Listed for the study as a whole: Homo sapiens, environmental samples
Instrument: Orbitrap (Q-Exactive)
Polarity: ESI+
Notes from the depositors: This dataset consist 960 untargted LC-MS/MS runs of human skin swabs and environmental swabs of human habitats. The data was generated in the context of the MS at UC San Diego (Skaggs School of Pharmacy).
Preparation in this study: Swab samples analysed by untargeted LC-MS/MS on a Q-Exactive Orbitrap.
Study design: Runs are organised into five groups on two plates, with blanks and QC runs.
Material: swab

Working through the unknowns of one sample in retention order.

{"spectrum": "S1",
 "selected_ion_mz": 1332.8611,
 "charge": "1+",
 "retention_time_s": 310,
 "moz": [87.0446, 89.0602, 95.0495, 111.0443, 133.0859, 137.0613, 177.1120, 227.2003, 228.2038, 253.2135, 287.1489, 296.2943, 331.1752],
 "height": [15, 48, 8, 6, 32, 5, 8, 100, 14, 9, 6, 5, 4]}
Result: Small ions: 133.0859 C6H13O3+, 111.0443 C6H7O2+, 95.0495 C6H7O+, 89.0602 C4H9O2+, 87.0446 C4H7O2+.

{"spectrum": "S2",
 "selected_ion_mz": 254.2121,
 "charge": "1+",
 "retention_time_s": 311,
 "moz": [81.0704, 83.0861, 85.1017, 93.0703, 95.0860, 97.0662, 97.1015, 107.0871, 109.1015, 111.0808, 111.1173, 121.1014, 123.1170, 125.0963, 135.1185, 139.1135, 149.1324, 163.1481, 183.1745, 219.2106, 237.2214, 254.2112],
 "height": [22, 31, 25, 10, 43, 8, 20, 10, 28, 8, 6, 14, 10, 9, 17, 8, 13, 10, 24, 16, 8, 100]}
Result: Ion formula probably C15H28NO2+.
Peak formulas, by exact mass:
254.2112 = C15H28NO2+ (precursor)
183.1745 = C12H23O+ (loss of C3H5NO)
163.1481 = C12H19+ (loss of C3H9NO2)
149.1324 = C11H17+
125.0963 = C8H13O+
123.1170 = C9H15+
121.1014 = C9H13+
111.1173 = C8H15+
111.0808 = C7H11O+
109.1015 = C8H13+
97.1015 = C7H13+
95.0860 = C7H11+
93.0703 = C7H9+
85.1017 = C6H13+
83.0861 = C6H11+
81.0704 = C6H9+

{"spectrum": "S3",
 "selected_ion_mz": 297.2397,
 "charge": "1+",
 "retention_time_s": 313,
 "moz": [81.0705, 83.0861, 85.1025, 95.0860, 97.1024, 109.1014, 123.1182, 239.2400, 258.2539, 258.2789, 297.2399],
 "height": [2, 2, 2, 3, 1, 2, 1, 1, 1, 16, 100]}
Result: Ion formula C16H34NaO3+; adduct and structure open. This ion alone may not settle the call.

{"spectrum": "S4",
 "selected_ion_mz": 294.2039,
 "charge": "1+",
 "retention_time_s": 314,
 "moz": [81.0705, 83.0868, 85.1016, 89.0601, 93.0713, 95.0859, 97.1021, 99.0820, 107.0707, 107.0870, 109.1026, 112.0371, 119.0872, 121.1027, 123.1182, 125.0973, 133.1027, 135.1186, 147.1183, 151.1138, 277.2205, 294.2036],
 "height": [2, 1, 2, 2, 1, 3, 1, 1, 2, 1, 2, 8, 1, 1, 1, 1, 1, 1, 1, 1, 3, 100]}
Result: [M+Na]+ of C15H29NO3; probably 2-(dodecanoylamino)propanoic acid, CCCCCCCCCCCC(=O)NC(C)C(=O)O or a near isomer. Class: Carboxylic acids and derivatives. This ion alone may not settle the call.
Peak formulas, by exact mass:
294.2036 = C15H29NNaO3+ (precursor)
112.0371 = C3H7NNaO2+
107.0707 = C4H11O3+
97.1021 = C7H13+
95.0859 = C7H11+
85.1016 = C6H13+
81.0705 = C6H9+

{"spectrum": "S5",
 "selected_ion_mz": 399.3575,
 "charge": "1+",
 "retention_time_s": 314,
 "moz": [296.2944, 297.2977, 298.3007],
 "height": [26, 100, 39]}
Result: Ion formula C23H47N2O3+; adduct and structure open. Some main peaks are unassigned, so the spectrum may be mixed.

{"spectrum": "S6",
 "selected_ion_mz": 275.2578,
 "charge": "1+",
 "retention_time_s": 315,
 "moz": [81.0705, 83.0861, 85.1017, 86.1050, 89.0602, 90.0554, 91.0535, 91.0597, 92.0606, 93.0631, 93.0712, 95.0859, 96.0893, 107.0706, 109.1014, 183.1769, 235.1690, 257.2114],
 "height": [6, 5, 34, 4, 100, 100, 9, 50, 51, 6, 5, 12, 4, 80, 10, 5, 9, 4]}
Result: Ion formula C16H35O3+; adduct and structure open.
Peak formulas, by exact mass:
109.1014 = C8H13+
107.0706 = C4H11O3+
95.0859 = C7H11+
85.1017 = C6H13+
83.0861 = C6H11+
81.0705 = C6H9+

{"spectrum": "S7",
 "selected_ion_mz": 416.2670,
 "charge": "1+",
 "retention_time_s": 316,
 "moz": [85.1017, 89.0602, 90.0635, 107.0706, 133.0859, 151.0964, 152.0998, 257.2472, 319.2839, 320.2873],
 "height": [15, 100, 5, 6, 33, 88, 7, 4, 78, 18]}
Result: [M+NH4]+ of C18H38O7S; probably 2-[2-(2-dodecoxyethoxy)ethoxy]ethyl hydrogen sulfate, CCCCCCCCCCCCOCCOCCOCCOS(=O)(=O)O or a near isomer. Class: Organic sulfuric acids and derivatives.
Possible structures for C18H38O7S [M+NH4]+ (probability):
70% 2-[2-(2-dodecoxyethoxy)ethoxy]ethyl hydrogen sulfate, CCCCCCCCCCCCOCCOCCOCCOS(=O)(=O)O
30% none of these
Peak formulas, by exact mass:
319.2839 = C18H39O4+ (loss of H3NO3S)
257.2472 = C16H33O2+
151.0964 = C6H15O4+
133.0859 = C6H13O3+
107.0706 = C4H11O3+
89.0602 = C4H9O2+
85.1017 = C6H13+

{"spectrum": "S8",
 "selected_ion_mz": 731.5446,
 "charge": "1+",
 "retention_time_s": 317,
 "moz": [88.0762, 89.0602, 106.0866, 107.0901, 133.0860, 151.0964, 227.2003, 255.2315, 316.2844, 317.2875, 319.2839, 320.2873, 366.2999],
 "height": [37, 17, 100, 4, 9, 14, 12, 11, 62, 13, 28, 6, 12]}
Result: Ion formula probably C42H76NaO8+. This ion alone may not settle the call. Some main peaks are unassigned, so the spectrum may be mixed.

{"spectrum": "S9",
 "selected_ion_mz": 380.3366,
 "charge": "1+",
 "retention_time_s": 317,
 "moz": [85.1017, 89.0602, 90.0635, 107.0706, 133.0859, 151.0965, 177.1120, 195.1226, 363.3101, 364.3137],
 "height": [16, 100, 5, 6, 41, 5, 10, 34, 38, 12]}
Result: [M+NH4]+ of C20H42O5; probably 3,6,9,12-Tetraoxatetracosan-1-ol, CCCCCCCCCCCCOCCOCCOCCOCCO or a near isomer. Class: Organooxygen compounds.
Possible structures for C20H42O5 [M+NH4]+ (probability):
82% 3,6,9,12-Tetraoxatetracosan-1-ol, CCCCCCCCCCCCOCCOCCOCCOCCO
6% 2-[2-[2-[2-(3-methylundecoxy)ethoxy]ethoxy]ethoxy]ethanol, CCCCCCCCC(C)CCOCCOCCOCCOCCO
12% none of these
Peak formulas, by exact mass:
363.3101 = C20H43O5+ (loss of NH3)
195.1226 = C8H19O5+
151.0965 = C6H15O4+
107.0706 = C4H11O3+
85.1017 = C6H13+

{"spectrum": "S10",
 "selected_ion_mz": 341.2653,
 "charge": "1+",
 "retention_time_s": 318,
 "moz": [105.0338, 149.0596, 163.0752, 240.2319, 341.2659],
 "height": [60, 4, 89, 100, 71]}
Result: Ion formula probably C18H38NaO4+. This ion alone may not settle the call.

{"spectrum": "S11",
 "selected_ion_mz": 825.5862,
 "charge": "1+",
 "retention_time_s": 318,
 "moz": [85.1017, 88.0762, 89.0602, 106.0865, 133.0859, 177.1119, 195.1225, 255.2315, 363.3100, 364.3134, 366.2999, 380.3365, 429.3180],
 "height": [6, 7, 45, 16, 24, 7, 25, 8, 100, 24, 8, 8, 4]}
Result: Small ions: 106.0865 C4H12NO2+, 89.0602 C4H9O2+, 88.0762 C4H10NO+, 85.1017 C6H13+.

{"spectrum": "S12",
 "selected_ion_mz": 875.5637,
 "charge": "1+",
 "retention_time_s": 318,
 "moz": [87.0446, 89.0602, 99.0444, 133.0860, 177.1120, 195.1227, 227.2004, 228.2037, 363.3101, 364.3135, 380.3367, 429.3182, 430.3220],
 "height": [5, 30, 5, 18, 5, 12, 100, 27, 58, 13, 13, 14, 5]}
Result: Small ions: 133.0860 C6H13O3+, 89.0602 C4H9O2+, 87.0446 C4H7O2+.

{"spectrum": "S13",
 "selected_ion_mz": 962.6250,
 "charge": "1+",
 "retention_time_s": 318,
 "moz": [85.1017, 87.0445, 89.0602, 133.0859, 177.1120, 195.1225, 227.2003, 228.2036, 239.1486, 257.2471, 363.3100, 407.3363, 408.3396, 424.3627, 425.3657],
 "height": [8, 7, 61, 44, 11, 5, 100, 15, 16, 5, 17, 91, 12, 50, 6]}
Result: Ion formula probably C44H93NNaO19+. This ion alone may not settle the call.
Peak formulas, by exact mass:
407.3363 = C22H47O6+
363.3100 = C20H43O5+
257.2471 = C16H33O2+
239.1486 = C10H23O6+
227.2003 = C14H27O2+
195.1225 = C8H19O5+
177.1120 = C8H17O4+
133.0859 = C6H13O3+
89.0602 = C4H9O2+
87.0445 = C4H7O2+
85.1017 = C6H13+

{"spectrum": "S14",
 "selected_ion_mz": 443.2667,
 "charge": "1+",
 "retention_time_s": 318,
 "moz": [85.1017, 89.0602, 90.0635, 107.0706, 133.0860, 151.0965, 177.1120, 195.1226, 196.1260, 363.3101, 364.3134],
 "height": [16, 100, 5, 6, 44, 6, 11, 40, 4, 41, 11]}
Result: [M+H]+ of C20H42O8S; probably CCCCCCCCCCCCOCCOCCOCCOCCOS(=O)(=O)O or a near isomer. Class: Organic sulfuric acids and derivatives.
Possible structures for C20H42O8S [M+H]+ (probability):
73% CCCCCCCCCCCCOCCOCCOCCOCCOS(=O)(=O)O
27% none of these
Peak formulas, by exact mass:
363.3101 = C20H43O5+ (loss of SO3)
195.1226 = C8H19O5+
177.1120 = C8H17O4+
151.0965 = C6H15O4+
133.0860 = C6H13O3+
107.0706 = C4H11O3+
89.0602 = C4H9O2+
85.1017 = C6H13+

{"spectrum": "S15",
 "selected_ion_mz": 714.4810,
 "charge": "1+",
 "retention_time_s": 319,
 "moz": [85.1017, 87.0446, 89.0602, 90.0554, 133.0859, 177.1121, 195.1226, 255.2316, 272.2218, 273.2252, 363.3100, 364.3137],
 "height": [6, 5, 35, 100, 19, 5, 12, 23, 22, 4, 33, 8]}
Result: Ranked ion formulas (unconfirmed): C38H68NO11+ (score 0.12, explains 92%). Small ions: 133.0859 C6H13O3+, 90.0554 C3H8NO2+, 89.0602 C4H9O2+, 85.1017 C6H13+.

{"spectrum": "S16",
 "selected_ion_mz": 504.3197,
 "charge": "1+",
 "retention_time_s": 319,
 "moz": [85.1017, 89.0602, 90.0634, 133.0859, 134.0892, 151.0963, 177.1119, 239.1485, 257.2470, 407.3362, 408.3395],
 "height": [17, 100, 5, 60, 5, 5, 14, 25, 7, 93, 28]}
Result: [M+NH4]+ of C22H46O9S; probably C12-alkyl-5-ethoxy-sulfate, CCCCCCCCCCCCOCCOCCOCCOCCOCCOS(=O)(=O)O or a near isomer. Class: Organic sulfuric acids and derivatives.
Possible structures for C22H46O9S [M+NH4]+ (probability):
74% C12-alkyl-5-ethoxy-sulfate, CCCCCCCCCCCCOCCOCCOCCOCCOCCOS(=O)(=O)O
26% none of these
Peak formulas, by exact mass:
407.3362 = C22H47O6+ (loss of H3NO3S)
257.2470 = C16H33O2+
239.1485 = C10H23O6+
177.1119 = C8H17O4+
151.0963 = C6H15O4+
133.0859 = C6H13O3+
89.0602 = C4H9O2+
85.1017 = C6H13+

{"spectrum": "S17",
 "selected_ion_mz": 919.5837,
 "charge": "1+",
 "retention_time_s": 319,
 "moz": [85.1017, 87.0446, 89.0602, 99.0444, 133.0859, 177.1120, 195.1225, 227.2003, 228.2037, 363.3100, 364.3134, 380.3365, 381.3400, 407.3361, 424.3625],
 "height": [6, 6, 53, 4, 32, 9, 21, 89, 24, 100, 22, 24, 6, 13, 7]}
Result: Small ions: 89.0602 C4H9O2+, 87.0446 C4H7O2+, 85.1017 C6H13+.

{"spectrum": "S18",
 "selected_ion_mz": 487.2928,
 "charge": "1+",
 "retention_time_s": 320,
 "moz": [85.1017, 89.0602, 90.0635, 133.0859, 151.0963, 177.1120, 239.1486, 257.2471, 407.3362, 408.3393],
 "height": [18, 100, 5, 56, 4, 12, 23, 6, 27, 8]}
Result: Tentatively C12-alkyl-5-ethoxy-sulfate, CCCCCCCCCCCCOCCOCCOCCOCCOCCOS(=O)(=O)O or a related isomer (C22H46O9S, [M+H]+).
Possible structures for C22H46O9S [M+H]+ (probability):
62% C12-alkyl-5-ethoxy-sulfate, CCCCCCCCCCCCOCCOCCOCCOCCOCCOS(=O)(=O)O
38% none of these
Peak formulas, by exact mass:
407.3362 = C22H47O6+ (loss of SO3)
257.2471 = C16H33O2+
239.1486 = C10H23O6+
177.1120 = C8H17O4+
151.0963 = C6H15O4+
133.0859 = C6H13O3+
89.0602 = C4H9O2+
85.1017 = C6H13+

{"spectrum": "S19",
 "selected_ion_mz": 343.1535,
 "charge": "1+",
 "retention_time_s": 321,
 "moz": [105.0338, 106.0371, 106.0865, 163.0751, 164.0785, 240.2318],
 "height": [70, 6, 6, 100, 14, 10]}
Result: Tentatively Di(propylene glycol) dibenzoate, CC(COCC(C)OC(=O)c1ccccc1)OC(=O)c1ccccc1 (C20H22O5, [M+H]+). Class: Benzene and substituted derivatives.
Possible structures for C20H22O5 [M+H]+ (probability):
61% Di(propylene glycol) dibenzoate, CC(COCC(C)OC(=O)c1ccccc1)OC(=O)c1ccccc1
11% 2-(2-benzoyloxypropoxy)propyl benzoate, CC(COC(=O)c1ccccc1)OCC(C)OC(=O)c1ccccc1
10% 3-(3-benzoyloxypropoxy)propyl benzoate, O=C(OCCCOCCCOC(=O)c1ccccc1)c1ccccc1
9% 2-(1-benzoyloxypropan-2-yloxy)propyl benzoate, CC(COC(=O)c1ccccc1)OC(C)COC(=O)c1ccccc1
9% none of these
Peak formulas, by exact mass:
163.0751 = C10H11O2+
105.0338 = C7H5O+

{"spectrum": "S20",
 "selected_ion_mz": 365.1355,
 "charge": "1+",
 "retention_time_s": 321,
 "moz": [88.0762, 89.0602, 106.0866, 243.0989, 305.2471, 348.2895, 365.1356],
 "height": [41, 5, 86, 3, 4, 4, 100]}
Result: Ion formula C20H22NaO5+; adduct and structure open. This scan alone may not settle the call. Some main peaks are unassigned, so the spectrum may be mixed.

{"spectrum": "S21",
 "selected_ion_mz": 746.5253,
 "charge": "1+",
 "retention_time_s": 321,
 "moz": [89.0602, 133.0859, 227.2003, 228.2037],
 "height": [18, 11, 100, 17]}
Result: [M+NH4]+ of C36H72O14; probably CCCCCCCCCCCC(=O)OCCOCCOCCOCCOCCOCCOCCOCCOCCOCCOCCOCCO or a near isomer. Class: Fatty Acyls.
Possible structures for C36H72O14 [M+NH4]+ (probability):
71% CCCCCCCCCCCC(=O)OCCOCCOCCOCCOCCOCCOCCOCCOCCOCCOCCOCCO
29% none of these
Peak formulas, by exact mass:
227.2003 = C14H27O2+
133.0859 = C6H13O3+
89.0602 = C4H9O2+

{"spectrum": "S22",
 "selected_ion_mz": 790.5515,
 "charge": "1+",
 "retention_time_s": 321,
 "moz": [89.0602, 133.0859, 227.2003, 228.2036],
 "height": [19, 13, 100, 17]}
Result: [M+NH4]+ of C38H76O15; probably CCCCCCCCCCCC(=O)OCCOCCOCCOCCOCCOCCOCCOCCOCCOCCOCCOCCOCCO or a near isomer. Class: Fatty Acyls.
Possible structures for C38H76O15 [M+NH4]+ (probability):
73% CCCCCCCCCCCC(=O)OCCOCCOCCOCCOCCOCCOCCOCCOCCOCCOCCOCCOCCO
27% none of these
Peak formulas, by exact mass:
227.2003 = C14H27O2+
133.0859 = C6H13O3+
89.0602 = C4H9O2+
